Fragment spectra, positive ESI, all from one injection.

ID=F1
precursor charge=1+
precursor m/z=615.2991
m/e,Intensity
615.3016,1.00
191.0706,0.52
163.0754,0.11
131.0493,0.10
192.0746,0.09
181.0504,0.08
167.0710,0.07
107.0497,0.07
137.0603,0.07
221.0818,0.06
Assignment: Best ion formula, uncertain: C28H48NaO13+. Another ion of the same compound would help confirm this. Confidence 0.56. Retention time: 13.7 min.
Fragment ions: m/z 615.3016 C28H48NaO13+ precursor; m/z 221.0818 C12H13O4+; m/z 191.0706 C11H11O3+; m/z 181.0504 C9H9O4+; m/z 167.0710 C9H11O3+; m/z 163.0754 C10H11O2+; m/z 137.0603 C8H9O2+; m/z 131.0493 C9H7O+; m/z 107.0497 C7H7O+

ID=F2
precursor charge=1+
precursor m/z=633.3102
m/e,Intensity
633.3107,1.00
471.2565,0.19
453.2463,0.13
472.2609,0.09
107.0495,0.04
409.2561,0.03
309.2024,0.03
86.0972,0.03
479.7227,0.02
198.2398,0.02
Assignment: Fragments with one fitting formula: 107.0495 C7H7O+, 86.0972 C5H12N+. Often a marker: 86.0972 (leucine or isoleucine immonium); isomers are possible. Retention time: 13.7 min.

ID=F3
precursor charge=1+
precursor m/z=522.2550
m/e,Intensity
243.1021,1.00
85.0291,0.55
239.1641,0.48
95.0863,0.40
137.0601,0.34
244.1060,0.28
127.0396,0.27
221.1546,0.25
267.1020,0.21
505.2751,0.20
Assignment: Ion C23H40NO12+, likely [M+NH4]+ of C23H36O12; structure open. Confidence 0.83. Retention time: 13.8 min.
Fragment ions: m/z 267.1020 C17H15O3+; m/z 243.1021 C15H15O3+; m/z 221.1546 C14H21O2+; m/z 137.0601 C8H9O2+; m/z 127.0396 C6H7O3+; m/z 95.0863 C7H11+; m/z 85.0291 C4H5O2+

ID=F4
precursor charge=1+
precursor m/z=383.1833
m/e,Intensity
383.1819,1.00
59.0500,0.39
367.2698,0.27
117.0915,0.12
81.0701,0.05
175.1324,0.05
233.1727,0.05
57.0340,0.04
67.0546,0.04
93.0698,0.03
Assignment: Fragments with one fitting formula: 117.0915 C6H13O2+, 93.0698 C7H9+, 81.0701 C6H9+, 67.0546 C5H7+, 57.0340 C3H5O+. Retention time: 13.8 min.

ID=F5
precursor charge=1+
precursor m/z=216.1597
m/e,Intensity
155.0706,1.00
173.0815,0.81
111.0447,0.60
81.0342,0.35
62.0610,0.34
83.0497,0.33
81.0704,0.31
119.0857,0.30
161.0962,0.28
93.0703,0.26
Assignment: Best ion formula, uncertain: C11H22NO3+. Confidence 0.65. Retention time: 13.7 min.
Fragment ions: m/z 119.0857 C9H11+ (loss of C2H11NO3); m/z 111.0447 C6H7O2+ (loss of C5H15NO); m/z 93.0703 C7H9+ (loss of C4H13NO3); m/z 83.0497 C5H7O+ (loss of C6H15NO2); m/z 81.0704 C6H9+ (loss of C5H13NO3); m/z 81.0342 C5H5O+ (loss of C6H17NO2); m/z 62.0610 C2H8NO+ (loss of C9H14O2)

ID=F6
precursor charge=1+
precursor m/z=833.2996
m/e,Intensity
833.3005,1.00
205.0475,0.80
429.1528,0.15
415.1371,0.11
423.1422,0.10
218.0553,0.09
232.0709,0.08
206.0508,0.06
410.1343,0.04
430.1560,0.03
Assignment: [M+Na]+ of C42H50O16; a weak lead is COc1cc(C(O)C(CO)Oc2c(OC)cc(C(O)C(CO)Oc3c(OC)cc(C4Oc5c(OC)cc(C=CCO)cc5C4CO)cc3OC)cc2OC)ccc1O or something close to it. Confidence 0.51. Retention time: 13.7 min.
Fragment ions: m/z 833.3005 C42H50NaO16+ precursor; m/z 429.1528 C21H26NaO8+; m/z 423.1422 C22H24NaO7+; m/z 415.1371 C20H24NaO8+; m/z 218.0553 C10H11NaO4+•; m/z 205.0475 C9H10NaO4+
Candidates for C42H50O16 [M+Na]+, with the chance of each: 0.32 COc1cc(C(O)C(CO)Oc2c(OC)cc(C(O)C(CO)Oc3c(OC)cc(C4Oc5c(OC)cc(C=CCO)cc5C4CO)cc3OC)cc2OC)ccc1O; 0.05 COc1cc(C(O)C(CO)Oc2c(OC)cc(C3OCC4C(c5cc(OC)c(OC(CO)C(O)c6ccc(O)c(OC)c6)c(OC)c5)OCC34)cc2OC)ccc1O; 0.04 Phyllostadimer A, COc1cc(C(O)C2COC(c3cc(OC)c(O)c(OC)c3)C(C3COC(C(O)c4ccc(O)c(OC)c4)COC3c3cc(OC)c(O)c(OC)c3)CO2)ccc1O; 0.04 COc1cc(C(O)C(CO)Oc2c(OC)cc(C3OCC4C(c5cc(OC)c(OC(CO)C(O)c6cccc(O)c6OC)c(OC)c5)OCC34)cc2OC)ccc1O; 0.55 none of these

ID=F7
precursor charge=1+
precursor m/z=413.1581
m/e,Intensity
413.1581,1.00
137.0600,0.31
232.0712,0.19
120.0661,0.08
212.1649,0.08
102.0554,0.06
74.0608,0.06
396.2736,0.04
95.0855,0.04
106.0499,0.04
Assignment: Fragments with one fitting formula: 120.0661 C4H10NO3+, 106.0499 C3H8NO3+, 102.0554 C4H8NO2+, 95.0855 C7H11+, 74.0608 C3H8NO+. Retention time: 13.8 min.

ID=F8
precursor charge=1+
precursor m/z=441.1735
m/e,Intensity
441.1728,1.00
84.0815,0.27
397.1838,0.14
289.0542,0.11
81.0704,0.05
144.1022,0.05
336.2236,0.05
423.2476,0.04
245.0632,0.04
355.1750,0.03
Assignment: Precursor loses CO2 to 397.1838, C3H2O3 to 355.1750. Fragments with one fitting formula: 144.1022 C7H14NO2+, 84.0815 C5H10N+, 81.0704 C6H9+. Often a marker: 84.0815 (lysine or pipecolate immonium); isomers are possible. Retention time: 13.9 min.

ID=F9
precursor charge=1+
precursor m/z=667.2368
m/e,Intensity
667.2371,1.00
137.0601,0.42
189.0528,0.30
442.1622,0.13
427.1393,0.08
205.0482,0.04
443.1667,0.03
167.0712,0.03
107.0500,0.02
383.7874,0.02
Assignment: Candidate ion formulas, none certain: C33H40NaO13+ (81% of fragment height). If right, neutral C33H40O13, [M+Na]+. Under C33H40NaO13+: fragments: 205.0482 C9H10NaO4+, 189.0528 C9H10NaO3+, 167.0712 C9H11O3+, 137.0601 C8H9O2+, 107.0500 C7H7O+. Retention time: 13.7 min.

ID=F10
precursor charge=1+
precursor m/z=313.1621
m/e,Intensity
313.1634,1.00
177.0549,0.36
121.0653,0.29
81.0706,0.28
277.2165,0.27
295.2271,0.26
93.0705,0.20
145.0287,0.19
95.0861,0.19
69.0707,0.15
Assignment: Best ion formula, uncertain: C14H26NaO6+. Confidence 0.59. Retention time: 13.8 min.
Fragment ions: m/z 313.1634 C14H26NaO6+ precursor; m/z 121.0653 C8H9O+ (loss of C6H17NaO5); m/z 95.0861 C7H11+; m/z 93.0705 C7H9+; m/z 81.0706 C6H9+; m/z 69.0707 C5H9+

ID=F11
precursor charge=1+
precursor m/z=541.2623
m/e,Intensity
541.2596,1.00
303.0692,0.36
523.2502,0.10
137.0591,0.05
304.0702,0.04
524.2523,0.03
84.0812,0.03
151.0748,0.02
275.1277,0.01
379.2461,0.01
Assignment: Fragments with one fitting formula: 84.0812 C5H10N+. Retention time: 13.8 min.

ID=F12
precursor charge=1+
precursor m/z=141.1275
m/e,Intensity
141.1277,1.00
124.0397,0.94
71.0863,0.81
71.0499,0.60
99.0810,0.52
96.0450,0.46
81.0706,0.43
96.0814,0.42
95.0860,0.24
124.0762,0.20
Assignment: Precursor loses C3H6 to 99.0810, C2H6O to 95.0860. Fragments with one fitting formula: 99.0810 C6H11O+, 96.0814 C6H10N+, 95.0860 C7H11+, 81.0706 C6H9+. Retention time: 13.6 min.

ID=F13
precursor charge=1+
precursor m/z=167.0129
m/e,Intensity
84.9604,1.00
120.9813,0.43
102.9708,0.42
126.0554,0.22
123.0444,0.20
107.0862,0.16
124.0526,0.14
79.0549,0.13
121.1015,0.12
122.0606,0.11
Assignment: No confident match or formula. Retention time: 13.8 min.

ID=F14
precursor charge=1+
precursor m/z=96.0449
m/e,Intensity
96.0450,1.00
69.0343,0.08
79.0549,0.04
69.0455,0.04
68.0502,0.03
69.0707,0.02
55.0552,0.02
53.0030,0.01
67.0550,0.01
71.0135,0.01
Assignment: Best ion formula, uncertain: C5H6NO+. Retention time: 13.8 min.

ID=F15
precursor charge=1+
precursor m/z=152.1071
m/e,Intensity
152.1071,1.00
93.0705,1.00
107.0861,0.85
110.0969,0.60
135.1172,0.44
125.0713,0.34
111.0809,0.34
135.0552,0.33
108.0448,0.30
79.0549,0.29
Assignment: Best ion formula, uncertain: C9H14NO+. A better scan would help confirm this. Confidence 0.81. Retention time: 13.8 min.
Fragment ions: m/z 152.1071 C9H14NO+ precursor; m/z 111.0809 C7H11O+ (loss of C2H3N); m/z 110.0969 C7H12N+ (loss of C2H2O); m/z 108.0448 C6H6NO+ (loss of C3H8); m/z 107.0861 C8H11+ (loss of CH3NO); m/z 93.0705 C7H9+ (loss of C2H5NO); m/z 79.0549 C6H7+ (loss of C3H7NO)

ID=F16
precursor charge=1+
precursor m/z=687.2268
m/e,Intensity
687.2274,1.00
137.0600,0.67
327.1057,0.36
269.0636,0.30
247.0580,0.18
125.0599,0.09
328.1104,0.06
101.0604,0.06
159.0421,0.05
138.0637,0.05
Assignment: Ion C32H40NaO15+, likely [M+Na]+ of C32H40O15; structure open. Confidence 0.87. Retention time: 13.7 min.
Fragment ions: m/z 687.2274 C32H40NaO15+ precursor; m/z 327.1057 C13H20NaO8+; m/z 269.0636 C10H14NaO7+; m/z 247.0580 C11H12NaO5+; m/z 159.0421 C8H8NaO2+; m/z 137.0600 C8H9O2+; m/z 125.0599 C7H9O2+; m/z 101.0604 C5H9O2+

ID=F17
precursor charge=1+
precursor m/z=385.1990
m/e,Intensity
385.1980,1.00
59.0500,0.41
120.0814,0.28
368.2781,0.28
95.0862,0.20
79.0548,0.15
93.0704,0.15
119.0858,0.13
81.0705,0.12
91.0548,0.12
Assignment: Fragments with one fitting formula: 120.0814 C8H10N+, 119.0858 C9H11+, 95.0862 C7H11+, 93.0704 C7H9+, 91.0548 C7H7+, 81.0705 C6H9+, 79.0548 C6H7+. Often a marker: 120.0814 (phenylalanine immonium), 91.0548 (benzyl or tropylium); isomers are possible. Retention time: 13.7 min.

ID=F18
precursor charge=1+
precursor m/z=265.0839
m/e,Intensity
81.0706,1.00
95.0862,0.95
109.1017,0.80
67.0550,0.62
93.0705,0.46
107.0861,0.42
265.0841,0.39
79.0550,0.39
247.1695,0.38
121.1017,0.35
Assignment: Ion C12H18KO4+, likely [M+K]+ of C12H18O4; structure open. Another ion of the same compound would help confirm this. Confidence 0.78. Retention time: 13.8 min.
Fragment ions: m/z 265.0841 C12H18KO4+ precursor; m/z 121.1017 C9H13+ (loss of C3H5KO4); m/z 109.1017 C8H13+ (loss of C4H5KO4); m/z 107.0861 C8H11+ (loss of C4H7KO4); m/z 95.0862 C7H11+ (loss of C5H7KO4); m/z 93.0705 C7H9+ (loss of C5H9KO4); m/z 81.0706 C6H9+ (loss of C6H9KO4); m/z 79.0550 C6H7+ (loss of C6H11KO4); m/z 67.0550 C5H7+ (loss of C7H11KO4)

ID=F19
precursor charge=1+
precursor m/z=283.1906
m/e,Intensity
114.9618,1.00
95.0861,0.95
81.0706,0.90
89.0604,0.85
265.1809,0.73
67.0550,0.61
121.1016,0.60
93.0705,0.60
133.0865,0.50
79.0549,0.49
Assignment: Ion C16H27O4+, likely [M+H]+ of C16H26O4; structure open. Confidence 0.86. Retention time: 13.7 min.
Fragment ions: m/z 265.1809 C16H25O3+ (loss of H2O); m/z 121.1016 C9H13+ (loss of C7H14O4); m/z 95.0861 C7H11+ (loss of C9H16O4); m/z 93.0705 C7H9+ (loss of C9H18O4); m/z 81.0706 C6H9+; m/z 79.0549 C6H7+; m/z 67.0550 C5H7+

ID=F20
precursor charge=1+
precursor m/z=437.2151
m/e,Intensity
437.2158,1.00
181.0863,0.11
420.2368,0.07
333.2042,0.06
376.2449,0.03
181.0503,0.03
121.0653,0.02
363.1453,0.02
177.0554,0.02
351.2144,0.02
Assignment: Best ion formula, uncertain: C21H34NaO8+. Confidence 0.53. Retention time: 13.6 min.
Fragment ions: m/z 437.2158 C21H34NaO8+ precursor; m/z 333.2042 C18H30NaO4+ (loss of C3H4O4); m/z 181.0863 C10H13O3+; m/z 181.0503 C9H9O4+; m/z 177.0554 C10H9O3+; m/z 121.0653 C8H9O+

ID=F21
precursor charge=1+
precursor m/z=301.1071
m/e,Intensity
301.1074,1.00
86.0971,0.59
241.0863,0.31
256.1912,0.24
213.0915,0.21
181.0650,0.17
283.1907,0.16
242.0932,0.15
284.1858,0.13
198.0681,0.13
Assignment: Precursor loses C2H4O2 to 241.0863. Fragments with one fitting formula: 86.0971 C5H12N+. Often a marker: 86.0971 (leucine or isoleucine immonium); isomers are possible. Retention time: 13.8 min.

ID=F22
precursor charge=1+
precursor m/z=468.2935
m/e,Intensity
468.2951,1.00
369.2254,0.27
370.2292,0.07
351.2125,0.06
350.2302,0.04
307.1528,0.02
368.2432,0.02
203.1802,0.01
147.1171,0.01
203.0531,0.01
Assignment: Ion C23H43NNaO7+, likely [M+Na]+ of C23H43NO7; structure open. Another ion of the same compound would help confirm this. Confidence 0.73. Retention time: 13.8 min.
Fragment ions: m/z 468.2951 C23H43NNaO7+ precursor; m/z 369.2254 C18H34NaO6+ (loss of C5H9NO); m/z 368.2432 C18H35NNaO5+ (loss of C5H8O2); m/z 307.1528 C15H24NaO5+ (loss of C8H19NO2); m/z 203.1802 C15H23+

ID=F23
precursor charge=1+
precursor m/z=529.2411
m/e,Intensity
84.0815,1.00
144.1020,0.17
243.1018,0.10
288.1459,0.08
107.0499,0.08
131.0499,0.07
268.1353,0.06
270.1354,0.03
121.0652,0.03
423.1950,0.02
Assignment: Fragments with one fitting formula: 107.0499 C7H7O+, 84.0815 C5H10N+. Often a marker: 84.0815 (lysine or pipecolate immonium); isomers are possible. Retention time: 13.6 min.

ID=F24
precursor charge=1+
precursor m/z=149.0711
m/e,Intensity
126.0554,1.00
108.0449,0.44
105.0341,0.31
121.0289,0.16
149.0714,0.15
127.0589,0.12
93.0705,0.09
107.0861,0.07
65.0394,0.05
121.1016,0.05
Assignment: Best ion formula, uncertain: C8H9N2O+. Retention time: 13.7 min.

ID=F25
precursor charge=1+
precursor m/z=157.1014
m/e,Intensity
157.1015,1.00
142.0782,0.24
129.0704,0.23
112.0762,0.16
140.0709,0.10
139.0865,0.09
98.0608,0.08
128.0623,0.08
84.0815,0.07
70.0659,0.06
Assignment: Precursor loses C2H4 to 129.0704. Fragments with one fitting formula: 129.0704 C10H9+. Retention time: 13.8 min.

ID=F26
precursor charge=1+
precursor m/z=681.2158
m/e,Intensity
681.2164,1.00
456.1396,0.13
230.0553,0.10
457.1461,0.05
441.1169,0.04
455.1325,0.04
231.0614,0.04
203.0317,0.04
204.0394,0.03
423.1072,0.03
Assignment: Ion C33H38NaO14+, likely [M+Na]+ of C33H38O14; structure open. Confidence 0.99. Retention time: 13.8 min.
Fragment ions: m/z 681.2164 C33H38NaO14+ precursor; m/z 455.1325 C22H24NaO9+; m/z 441.1169 C21H22NaO9+; m/z 423.1072 C21H20NaO8+; m/z 230.0553 C11H11NaO4+•; m/z 204.0394 C9H9NaO4+•; m/z 203.0317 C9H8NaO4+

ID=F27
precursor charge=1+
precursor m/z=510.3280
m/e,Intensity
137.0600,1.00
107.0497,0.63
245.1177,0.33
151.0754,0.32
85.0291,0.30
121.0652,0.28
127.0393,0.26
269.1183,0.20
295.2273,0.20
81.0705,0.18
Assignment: Fragments with one fitting formula: 127.0393 C6H7O3+, 121.0652 C8H9O+, 107.0497 C7H7O+, 85.0291 C4H5O2+, 81.0705 C6H9+. Retention time: 13.7 min.

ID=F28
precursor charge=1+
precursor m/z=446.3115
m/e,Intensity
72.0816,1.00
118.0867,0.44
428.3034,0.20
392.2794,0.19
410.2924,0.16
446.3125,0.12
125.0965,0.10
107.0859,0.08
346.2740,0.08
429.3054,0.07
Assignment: Ion C23H44NO7+, likely [M+H]+ of C23H43NO7; structure open. Confidence 0.78. Retention time: 13.8 min.
Fragment ions: m/z 446.3125 C23H44NO7+ precursor; m/z 428.3034 C23H42NO6+ (loss of H2O); m/z 410.2924 C23H40NO5+ (loss of 2 H2O); m/z 125.0965 C8H13O+; m/z 118.0867 C5H12NO2+; m/z 107.0859 C8H11+; m/z 72.0816 C4H10N+

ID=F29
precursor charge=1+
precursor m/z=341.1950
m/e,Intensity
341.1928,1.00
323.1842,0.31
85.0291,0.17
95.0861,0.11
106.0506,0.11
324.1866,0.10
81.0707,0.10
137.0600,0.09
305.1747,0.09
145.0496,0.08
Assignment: Precursor loses 2 H2O to 305.1747. Fragments with one fitting formula: 106.0506 C3H8NO3+, 95.0861 C7H11+, 85.0291 C4H5O2+, 81.0707 C6H9+. Retention time: 13.7 min.

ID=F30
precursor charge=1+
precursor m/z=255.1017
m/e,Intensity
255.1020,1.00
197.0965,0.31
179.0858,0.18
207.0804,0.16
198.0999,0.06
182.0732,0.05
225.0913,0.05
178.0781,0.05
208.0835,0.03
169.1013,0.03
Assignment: Ion C16H15O3+, likely [M+H]+ of C16H14O3; structure open. Confidence 0.82. Retention time: 13.7 min.
Fragment ions: m/z 255.1020 C16H15O3+ precursor; m/z 225.0913 C15H13O2+ (loss of CH2O); m/z 207.0804 C15H11O+ (loss of CH4O2); m/z 197.0965 C14H13O+ (loss of C2H2O2); m/z 182.0732 C13H10O+•; m/z 179.0858 C14H11+ (loss of C2H4O3); m/z 178.0781 C14H10+•; m/z 169.1013 C13H13+ (loss of C3H2O3)

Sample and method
Species: Cyrtopodium glutiniferum
Acquired on: Q Exactive Plus
Preparation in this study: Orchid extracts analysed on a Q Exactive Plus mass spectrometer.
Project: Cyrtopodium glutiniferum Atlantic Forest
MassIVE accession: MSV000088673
